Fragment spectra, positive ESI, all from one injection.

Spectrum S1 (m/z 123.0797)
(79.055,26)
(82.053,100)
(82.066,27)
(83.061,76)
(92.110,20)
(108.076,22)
By mass alone: 83.061 C4H7N2+, 82.066 C5H8N+, 79.055 C6H7+. tR 14.9 min.

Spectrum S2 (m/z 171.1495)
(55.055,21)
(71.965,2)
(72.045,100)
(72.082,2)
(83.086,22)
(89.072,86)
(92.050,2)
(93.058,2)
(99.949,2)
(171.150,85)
C9H19N2O+; most likely C9H18N2O as [M+H]+. No structure assigned. tR 14.9 min.
Candidates for C9H18N2O [M+H]+, with the chance of each: 3-Cyclohexyl-1,1-dimethylurea, CN(C)C(=O)NC1CCCCC1 28% | none of these 72%

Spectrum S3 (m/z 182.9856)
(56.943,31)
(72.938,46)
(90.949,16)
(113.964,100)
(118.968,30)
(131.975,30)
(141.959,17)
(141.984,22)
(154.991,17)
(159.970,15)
Reads as inorganic or metal-containing ion. tR 14.8 min.

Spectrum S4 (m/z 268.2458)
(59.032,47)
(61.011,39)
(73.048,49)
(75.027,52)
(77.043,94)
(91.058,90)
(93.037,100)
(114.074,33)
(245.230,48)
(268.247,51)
Unassigned. tR 14.8 min.

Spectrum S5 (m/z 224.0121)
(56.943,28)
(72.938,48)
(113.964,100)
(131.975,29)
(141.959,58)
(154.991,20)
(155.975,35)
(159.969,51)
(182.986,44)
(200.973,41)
Reads as inorganic or metal-containing ion. tR 14.7 min.

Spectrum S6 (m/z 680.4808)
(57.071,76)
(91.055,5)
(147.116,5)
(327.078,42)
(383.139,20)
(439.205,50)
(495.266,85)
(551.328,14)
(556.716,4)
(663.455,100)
Tentative composition C42H67NO4P+. Another ion of the same compound would help confirm this. tR 14.8 min.

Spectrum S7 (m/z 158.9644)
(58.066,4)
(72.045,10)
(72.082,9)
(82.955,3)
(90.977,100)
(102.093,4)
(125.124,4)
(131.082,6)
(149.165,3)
Unassigned. tR 15.0 min.

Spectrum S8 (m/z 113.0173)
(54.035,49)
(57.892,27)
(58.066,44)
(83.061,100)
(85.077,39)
Tentative composition C4H5N2S+. tR 15.0 min.

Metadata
Source: Mus musculus domesticus
Acquired on: Q Exactive
Study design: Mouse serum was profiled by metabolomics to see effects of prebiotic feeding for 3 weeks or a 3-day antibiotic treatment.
This injection: material: serum
Title: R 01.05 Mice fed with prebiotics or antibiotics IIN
Tags: Mice serum, antibiotics, prebiotics
MassIVE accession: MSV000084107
